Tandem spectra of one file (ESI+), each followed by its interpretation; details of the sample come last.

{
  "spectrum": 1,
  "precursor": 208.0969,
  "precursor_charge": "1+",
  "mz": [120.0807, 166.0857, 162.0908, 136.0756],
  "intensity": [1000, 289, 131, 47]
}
[M+H]+ of C11H13NO3; best candidate, uncertain: N-acetylphenylalanine, CC(=O)NC(Cc1ccccc1)C(=O)O. Estimated probability 0.61. tR 54.1 min.
Annotated peaks: 166.0857: C9H12NO2+ (C2H2O lost); 162.0908: C10H12NO+ (CH2O2 lost); 136.0756: C8H10NO+ (C3H4O2 lost); 120.0807: C8H10N+ (C3H4O3 lost)
Possible structures for C11H13NO3 [M+H]+ (probability): N-acetylphenylalanine, CC(=O)NC(Cc1ccccc1)C(=O)O, p=0.61; other, p=0.39

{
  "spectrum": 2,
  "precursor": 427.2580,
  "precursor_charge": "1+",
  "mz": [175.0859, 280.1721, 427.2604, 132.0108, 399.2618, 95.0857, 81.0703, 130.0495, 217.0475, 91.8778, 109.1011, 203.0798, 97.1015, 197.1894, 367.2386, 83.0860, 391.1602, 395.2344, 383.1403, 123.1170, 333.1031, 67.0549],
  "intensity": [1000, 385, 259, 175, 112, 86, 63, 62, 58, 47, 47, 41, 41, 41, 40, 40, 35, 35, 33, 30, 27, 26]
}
Ion formula probably C25H35N2O4+. A better scan would help confirm this. Estimated probability 0.69. tR 54.1 min.
Annotated peaks: 427.2604: precursor; 399.2618: C24H35N2O3+ (CO lost); 367.2386: C23H31N2O2+ (C2H4O2 lost); 217.0475: C12H9O4+; 203.0798: C11H11N2O2+; 197.1894: C13H25O+; 175.0859: C10H11N2O+; 130.0495: C5H8NO3+; 109.1011: C8H13+; 97.1015: C7H13+; 95.0857: C7H11+; 81.0703: C6H9+
Possible structures for C25H34N2O4 [M+H]+ (probability): CCCCCCCCCCCC1=C(O)C(=O)C=C(Nc2ccc(NC(C)=O)cc2)C1=O, p=0.26; other, p=0.74

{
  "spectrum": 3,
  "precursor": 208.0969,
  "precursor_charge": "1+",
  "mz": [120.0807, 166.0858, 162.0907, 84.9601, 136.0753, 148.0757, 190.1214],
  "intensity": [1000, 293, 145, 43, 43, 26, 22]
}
[M+H]+ of C11H13NO3; best candidate, uncertain: N-acetylphenylalanine, CC(=O)NC(Cc1ccccc1)C(=O)O. Estimated probability 0.61. tR 54.1 min.
Annotated peaks: 166.0858: C9H12NO2+ (C2H2O lost); 162.0907: C10H12NO+ (CH2O2 lost); 136.0753: C8H10NO+ (C3H4O2 lost); 120.0807: C8H10N+ (C3H4O3 lost)
Possible structures for C11H13NO3 [M+H]+ (probability): N-acetylphenylalanine, CC(=O)NC(Cc1ccccc1)C(=O)O, p=0.61; other, p=0.39

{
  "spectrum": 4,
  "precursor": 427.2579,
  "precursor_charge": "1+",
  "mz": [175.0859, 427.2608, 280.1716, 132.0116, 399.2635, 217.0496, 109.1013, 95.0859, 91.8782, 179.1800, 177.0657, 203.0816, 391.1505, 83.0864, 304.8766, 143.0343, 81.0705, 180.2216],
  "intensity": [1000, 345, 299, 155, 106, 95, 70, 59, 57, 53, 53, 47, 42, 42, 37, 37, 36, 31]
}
Ion formula probably C25H35N2O4+. A better scan would help confirm this. Estimated probability 0.71. tR 54.1 min.
Annotated peaks: 427.2608: precursor; 399.2635: C24H35N2O3+ (CO lost); 217.0496: C12H9O4+; 203.0816: C11H11N2O2+; 179.1800: C13H23+; 177.0657: C9H9N2O2+; 175.0859: C10H11N2O+; 109.1013: C8H13+; 95.0859: C7H11+
Possible structures for C25H34N2O4 [M+H]+ (probability): CCCCCCCCCCCC1=C(O)C(=O)C=C(Nc2ccc(NC(C)=O)cc2)C1=O, p=0.26; other, p=0.74

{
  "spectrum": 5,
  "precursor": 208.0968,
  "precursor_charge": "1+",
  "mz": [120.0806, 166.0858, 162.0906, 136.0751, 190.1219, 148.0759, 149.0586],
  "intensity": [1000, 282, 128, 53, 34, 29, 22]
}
[M+H]+ of C11H13NO3; best candidate, uncertain: N-acetylphenylalanine, CC(=O)NC(Cc1ccccc1)C(=O)O. Estimated probability 0.61. tR 54.1 min.
Annotated peaks: 166.0858: C9H12NO2+ (C2H2O lost); 162.0906: C10H12NO+ (CH2O2 lost); 136.0751: C8H10NO+ (C3H4O2 lost); 120.0806: C8H10N+ (C3H4O3 lost)
Possible structures for C11H13NO3 [M+H]+ (probability): N-acetylphenylalanine, CC(=O)NC(Cc1ccccc1)C(=O)O, p=0.61; other, p=0.39

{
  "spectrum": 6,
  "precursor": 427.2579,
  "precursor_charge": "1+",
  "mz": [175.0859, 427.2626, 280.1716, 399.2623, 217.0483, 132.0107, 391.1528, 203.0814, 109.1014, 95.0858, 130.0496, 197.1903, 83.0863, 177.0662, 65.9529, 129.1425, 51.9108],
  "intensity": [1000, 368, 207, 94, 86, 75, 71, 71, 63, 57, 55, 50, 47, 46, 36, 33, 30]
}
Ion C25H35N2O4+, likely [M+H]+ of C25H34N2O4; structure open. A better scan would help confirm this. Estimated probability 0.71. tR 54.1 min.
Annotated peaks: 427.2626: precursor; 399.2623: C24H35N2O3+ (CO lost); 217.0483: C12H9O4+; 203.0814: C11H11N2O2+; 197.1903: C13H25O+; 177.0662: C9H9N2O2+; 175.0859: C10H11N2O+; 130.0496: C5H8NO3+; 109.1014: C8H13+; 95.0858: C7H11+; 83.0863: C6H11+
Possible structures for C25H34N2O4 [M+H]+ (probability): CCCCCCCCCCCC1=C(O)C(=O)C=C(Nc2ccc(NC(C)=O)cc2)C1=O, p=0.26; other, p=0.74

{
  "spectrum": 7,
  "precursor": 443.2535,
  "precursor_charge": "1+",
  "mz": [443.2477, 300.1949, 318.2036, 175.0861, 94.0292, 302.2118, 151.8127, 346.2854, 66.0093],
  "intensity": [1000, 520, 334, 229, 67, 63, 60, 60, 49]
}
By mass alone: 94.0292 C5H4NO+. Tentative formulas, best first: C25H35N2O5+ 0.44. tR 54.1 min.

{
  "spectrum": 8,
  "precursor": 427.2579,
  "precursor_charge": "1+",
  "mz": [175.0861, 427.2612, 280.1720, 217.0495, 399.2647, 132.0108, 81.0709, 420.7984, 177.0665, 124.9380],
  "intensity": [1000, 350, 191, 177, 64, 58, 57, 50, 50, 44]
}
Ion C25H35N2O4+, likely [M+H]+ of C25H34N2O4; structure open. A better scan would help confirm this. Estimated probability 0.71. tR 54.1 min.
Annotated peaks: 427.2612: precursor; 399.2647: C24H35N2O3+ (CO lost); 217.0495: C12H9O4+; 177.0665: C9H9N2O2+; 175.0861: C10H11N2O+
Possible structures for C25H34N2O4 [M+H]+ (probability): CCCCCCCCCCCC1=C(O)C(=O)C=C(Nc2ccc(NC(C)=O)cc2)C1=O, p=0.29; other, p=0.71

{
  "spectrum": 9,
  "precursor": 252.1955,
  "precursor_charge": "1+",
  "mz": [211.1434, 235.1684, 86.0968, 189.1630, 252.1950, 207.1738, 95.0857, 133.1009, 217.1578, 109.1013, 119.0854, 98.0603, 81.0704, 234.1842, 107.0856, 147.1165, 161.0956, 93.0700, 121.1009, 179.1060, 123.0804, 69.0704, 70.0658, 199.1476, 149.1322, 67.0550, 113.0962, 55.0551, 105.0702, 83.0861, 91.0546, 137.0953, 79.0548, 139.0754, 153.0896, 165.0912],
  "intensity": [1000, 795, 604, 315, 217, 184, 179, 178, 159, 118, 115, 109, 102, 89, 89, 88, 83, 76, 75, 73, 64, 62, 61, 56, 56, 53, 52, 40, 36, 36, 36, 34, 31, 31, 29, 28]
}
Composition C15H26NO2+; not identified further. Estimated probability 0.99. tR 54.2 min.
Annotated peaks: 252.1950: precursor; 235.1684: C15H23O2+ (NH3 lost); 234.1842: C15H24NO+ (H2O lost); 217.1578: C15H21O+ (H2O + NH3 lost); 207.1738: C14H23O+ (CH3NO lost); 199.1476: C15H19+ (2 H2O + NH3 lost); 189.1630: C14H21+ (CH5NO2 lost); 179.1060: C11H15O2+ (C4H11N lost); 149.1322: C11H17+ (C4H9NO2 lost); 147.1165: C11H15+ (C4H11NO2 lost); 133.1009: C10H13+ (C5H13NO2 lost); 123.0804: C8H11O+ (C7H15NO lost); 121.1009: C9H13+ (C6H13NO2 lost); 119.0854: C9H11+ (C6H15NO2 lost); 113.0962: C7H13O+ (C8H13NO lost); 109.1013: C8H13+ (C7H13NO2 lost); 107.0856: C8H11+ (C7H15NO2 lost); 98.0603: C5H8NO+ (C10H18O lost); 95.0857: C7H11+ (C8H15NO2 lost); 93.0700: C7H9+ (C8H17NO2 lost); 86.0968: C5H12N+ (C10H14O2 lost); 81.0704: C6H9+ (C9H17NO2 lost); 70.0658: C4H8N+ (C11H18O2 lost); 69.0704: C5H9+ (C10H17NO2 lost); 67.0550: C5H7+ (C10H19NO2 lost)

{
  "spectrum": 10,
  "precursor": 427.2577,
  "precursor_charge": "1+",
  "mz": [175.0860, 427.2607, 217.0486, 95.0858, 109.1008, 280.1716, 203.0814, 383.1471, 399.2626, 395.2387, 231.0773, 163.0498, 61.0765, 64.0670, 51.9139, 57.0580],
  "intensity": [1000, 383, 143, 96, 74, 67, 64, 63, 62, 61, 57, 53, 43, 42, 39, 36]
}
Ion C25H35N2O4+, likely [M+H]+ of C25H34N2O4; structure open. A better scan would help confirm this. Estimated probability 0.72. tR 54.2 min.
Annotated peaks: 427.2607: precursor; 399.2626: C24H35N2O3+ (CO lost); 231.0773: C12H11N2O3+ (C13H24O lost); 217.0486: C12H9O4+; 203.0814: C11H11N2O2+; 175.0860: C10H11N2O+; 163.0498: C8H7N2O2+; 109.1008: C8H13+; 95.0858: C7H11+; 61.0765: C2H9N2+
Possible structures for C25H34N2O4 [M+H]+ (probability): CCCCCCCCCCCC1=C(O)C(=O)C=C(Nc2ccc(NC(C)=O)cc2)C1=O, p=0.29; other, p=0.71

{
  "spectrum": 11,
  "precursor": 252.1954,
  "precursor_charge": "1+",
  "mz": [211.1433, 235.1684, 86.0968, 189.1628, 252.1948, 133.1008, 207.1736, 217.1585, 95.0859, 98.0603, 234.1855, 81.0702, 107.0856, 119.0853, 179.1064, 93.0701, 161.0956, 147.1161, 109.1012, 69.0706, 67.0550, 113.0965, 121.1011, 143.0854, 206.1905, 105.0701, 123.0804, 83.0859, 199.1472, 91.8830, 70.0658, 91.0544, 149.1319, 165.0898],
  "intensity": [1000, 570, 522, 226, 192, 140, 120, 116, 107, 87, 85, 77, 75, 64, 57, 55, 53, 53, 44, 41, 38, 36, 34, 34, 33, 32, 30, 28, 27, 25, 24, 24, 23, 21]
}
Composition C15H26NO2+; not identified further. Estimated probability 1.00. tR 54.2 min.
Annotated peaks: 252.1948: precursor; 235.1684: C15H23O2+ (NH3 lost); 234.1855: C15H24NO+ (H2O lost); 217.1585: C15H21O+ (H2O + NH3 lost); 207.1736: C14H23O+ (CH3NO lost); 189.1628: C14H21+ (CH5NO2 lost); 179.1064: C11H15O2+ (C4H11N lost); 147.1161: C11H15+ (C4H11NO2 lost); 133.1008: C10H13+ (C5H13NO2 lost); 119.0853: C9H11+ (C6H15NO2 lost); 109.1012: C8H13+ (C7H13NO2 lost); 107.0856: C8H11+ (C7H15NO2 lost); 98.0603: C5H8NO+ (C10H18O lost); 95.0859: C7H11+ (C8H15NO2 lost); 93.0701: C7H9+ (C8H17NO2 lost); 86.0968: C5H12N+ (C10H14O2 lost); 81.0702: C6H9+ (C9H17NO2 lost); 69.0706: C5H9+ (C10H17NO2 lost)

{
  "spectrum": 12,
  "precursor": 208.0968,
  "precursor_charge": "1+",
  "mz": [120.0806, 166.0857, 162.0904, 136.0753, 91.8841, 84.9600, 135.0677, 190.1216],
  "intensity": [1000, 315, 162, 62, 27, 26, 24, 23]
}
[M+H]+ of C11H13NO3; best candidate, uncertain: N-acetylphenylalanine, CC(=O)NC(Cc1ccccc1)C(=O)O. Estimated probability 0.61. tR 54.2 min.
Annotated peaks: 166.0857: C9H12NO2+ (C2H2O lost); 162.0904: C10H12NO+ (CH2O2 lost); 136.0753: C8H10NO+ (C3H4O2 lost); 120.0806: C8H10N+ (C3H4O3 lost)
Possible structures for C11H13NO3 [M+H]+ (probability): N-acetylphenylalanine, CC(=O)NC(Cc1ccccc1)C(=O)O, p=0.61; other, p=0.39

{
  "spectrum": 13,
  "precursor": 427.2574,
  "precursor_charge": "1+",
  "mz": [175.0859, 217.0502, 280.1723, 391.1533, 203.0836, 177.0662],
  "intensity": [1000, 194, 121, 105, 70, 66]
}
Ion C25H35N2O4+, likely [M+H]+ of C25H34N2O4; structure open. A better scan would help confirm this. Estimated probability 0.71. tR 54.2 min.
Annotated peaks: 217.0502: C12H9O4+; 177.0662: C9H9N2O2+; 175.0859: C10H11N2O+
Possible structures for C25H34N2O4 [M+H]+ (probability): CCCCCCCCCCCC1=C(O)C(=O)C=C(Nc2ccc(NC(C)=O)cc2)C1=O, p=0.26; other, p=0.74

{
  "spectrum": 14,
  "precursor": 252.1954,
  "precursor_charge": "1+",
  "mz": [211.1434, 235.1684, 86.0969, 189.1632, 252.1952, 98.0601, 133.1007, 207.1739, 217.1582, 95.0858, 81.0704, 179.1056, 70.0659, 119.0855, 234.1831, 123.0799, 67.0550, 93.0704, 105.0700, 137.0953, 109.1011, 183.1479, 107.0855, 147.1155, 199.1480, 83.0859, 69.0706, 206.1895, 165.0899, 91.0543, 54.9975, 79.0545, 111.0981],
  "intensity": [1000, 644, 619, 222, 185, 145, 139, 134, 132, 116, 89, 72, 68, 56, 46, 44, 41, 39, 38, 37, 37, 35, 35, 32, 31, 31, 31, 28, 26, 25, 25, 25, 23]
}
Composition C15H26NO2+; not identified further. Estimated probability 1.00. tR 54.2 min.
Annotated peaks: 252.1952: precursor; 235.1684: C15H23O2+ (NH3 lost); 234.1831: C15H24NO+ (H2O lost); 217.1582: C15H21O+ (H2O + NH3 lost); 207.1739: C14H23O+ (CH3NO lost); 189.1632: C14H21+ (CH5NO2 lost); 179.1056: C11H15O2+ (C4H11N lost); 133.1007: C10H13+ (C5H13NO2 lost); 123.0799: C8H11O+ (C7H15NO lost); 119.0855: C9H11+ (C6H15NO2 lost); 98.0601: C5H8NO+ (C10H18O lost); 95.0858: C7H11+ (C8H15NO2 lost); 86.0969: C5H12N+ (C10H14O2 lost); 81.0704: C6H9+ (C9H17NO2 lost); 70.0659: C4H8N+ (C11H18O2 lost); 67.0550: C5H7+ (C10H19NO2 lost)

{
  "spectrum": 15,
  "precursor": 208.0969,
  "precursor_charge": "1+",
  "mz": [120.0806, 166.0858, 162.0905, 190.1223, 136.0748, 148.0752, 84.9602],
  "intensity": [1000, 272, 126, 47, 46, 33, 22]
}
[M+H]+ of C11H13NO3; best candidate, uncertain: N-acetylphenylalanine, CC(=O)NC(Cc1ccccc1)C(=O)O. Likely class: Carboxylic acids and derivatives. Estimated probability 0.61. tR 54.2 min.
Annotated peaks: 166.0858: C9H12NO2+ (C2H2O lost); 162.0905: C10H12NO+ (CH2O2 lost); 136.0748: C8H10NO+ (C3H4O2 lost); 120.0806: C8H10N+ (C3H4O3 lost)
Possible structures for C11H13NO3 [M+H]+ (probability): N-acetylphenylalanine, CC(=O)NC(Cc1ccccc1)C(=O)O, p=0.61; other, p=0.39

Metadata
Source: Streptomyces coelicolor
Acquired on: Diones UltiMate 3000
Preparation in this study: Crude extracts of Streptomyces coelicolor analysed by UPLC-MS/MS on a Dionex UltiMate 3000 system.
Data set: Streptomyces data August 2019
Repository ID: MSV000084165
